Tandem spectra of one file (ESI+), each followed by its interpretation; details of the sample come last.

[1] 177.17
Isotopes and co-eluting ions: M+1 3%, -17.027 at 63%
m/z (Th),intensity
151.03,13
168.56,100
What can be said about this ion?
Likely multiply charged ion. Another ion of the same compound would help confirm this. RT = 11.2 min Collision energy 35.

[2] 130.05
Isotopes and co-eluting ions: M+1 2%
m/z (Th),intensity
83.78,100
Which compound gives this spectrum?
Best ion formula, uncertain: C5H8NO3+. The call may need more than this one scan. RT = 25.0 min Collision energy 35.

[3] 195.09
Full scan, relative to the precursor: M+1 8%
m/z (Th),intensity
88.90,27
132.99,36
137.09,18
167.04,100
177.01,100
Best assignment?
Best ion formula, uncertain: C8H11N4O2+. The call may need more than this one scan. RT = 17.2 min Collision energy 35.

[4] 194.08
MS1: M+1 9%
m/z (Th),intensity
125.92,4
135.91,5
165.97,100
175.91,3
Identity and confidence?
Best ion formula, uncertain: C10H12NO3+. The call may need more than this one scan. RT = 37.2 min Collision energy 35.

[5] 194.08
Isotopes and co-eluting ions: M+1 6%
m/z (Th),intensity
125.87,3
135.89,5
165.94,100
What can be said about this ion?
Best ion formula, uncertain: C10H12NO3+. The call may need more than this one scan. RT = 37.7 min Collision energy 35.

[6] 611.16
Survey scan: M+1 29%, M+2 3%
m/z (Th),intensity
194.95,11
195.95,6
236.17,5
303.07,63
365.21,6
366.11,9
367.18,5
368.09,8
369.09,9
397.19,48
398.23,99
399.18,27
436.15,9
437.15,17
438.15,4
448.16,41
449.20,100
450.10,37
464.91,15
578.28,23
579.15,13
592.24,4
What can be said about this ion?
Best ion formula, uncertain: C27H31O16+. The call may need more than this one scan. RT = 16.7 min Collision energy 35.

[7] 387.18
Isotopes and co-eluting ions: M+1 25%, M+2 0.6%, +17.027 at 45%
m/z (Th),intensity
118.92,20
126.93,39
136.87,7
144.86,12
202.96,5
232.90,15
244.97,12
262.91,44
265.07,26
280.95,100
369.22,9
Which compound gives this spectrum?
Best ion formula, uncertain: C22H27O6+. The call may need more than this one scan. RT = 35.6 min Collision energy 35.

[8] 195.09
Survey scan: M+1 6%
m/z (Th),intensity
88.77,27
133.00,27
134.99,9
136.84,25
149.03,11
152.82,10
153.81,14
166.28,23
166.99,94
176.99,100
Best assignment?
Best ion formula, uncertain: C8H11N4O2+. The call may need more than this one scan. RT = 31.7 min Collision energy 35.

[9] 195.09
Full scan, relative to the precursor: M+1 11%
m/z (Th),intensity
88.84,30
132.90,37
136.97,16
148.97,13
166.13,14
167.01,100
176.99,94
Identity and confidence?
Best ion formula, uncertain: C8H11N4O2+. The call may need more than this one scan. RT = 16.4 min Collision energy 35.

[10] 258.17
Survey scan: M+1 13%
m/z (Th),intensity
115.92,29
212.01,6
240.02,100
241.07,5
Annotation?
Best ion formula, uncertain: C13H24NO4+. The call may need more than this one scan. RT = 15.1 min Collision energy 35.

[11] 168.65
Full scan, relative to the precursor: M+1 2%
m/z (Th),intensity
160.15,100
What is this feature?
Likely multiply charged ion. Another ion of the same compound would help confirm this. RT = 11.2 min Collision energy 35.

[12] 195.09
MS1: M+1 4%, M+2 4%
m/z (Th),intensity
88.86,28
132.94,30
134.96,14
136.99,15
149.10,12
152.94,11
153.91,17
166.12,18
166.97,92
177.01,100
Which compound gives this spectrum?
Best ion formula, uncertain: C8H11N4O2+. The call may need more than this one scan. RT = 13.4 min Collision energy 35.

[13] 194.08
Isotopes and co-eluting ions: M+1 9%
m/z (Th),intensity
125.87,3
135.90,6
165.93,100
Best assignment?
Best ion formula, uncertain: C10H12NO3+. The call may need more than this one scan. RT = 38.4 min Collision energy 35.

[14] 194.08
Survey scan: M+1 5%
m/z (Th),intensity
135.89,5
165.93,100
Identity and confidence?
Best ion formula, uncertain: C10H12NO3+. The call may need more than this one scan. RT = 36.4 min Collision energy 35.

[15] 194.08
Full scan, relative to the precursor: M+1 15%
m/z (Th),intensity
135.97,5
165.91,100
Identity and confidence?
Best ion formula, uncertain: C10H12NO3+. The call may need more than this one scan. RT = 34.2 min Collision energy 35.

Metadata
Source given for the study: Solanum lycopersicum
MS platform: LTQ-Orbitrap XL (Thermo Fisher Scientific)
Sample: tissue: fruit; organism: Solanum lycopersicum; isolate: KTP001
Title: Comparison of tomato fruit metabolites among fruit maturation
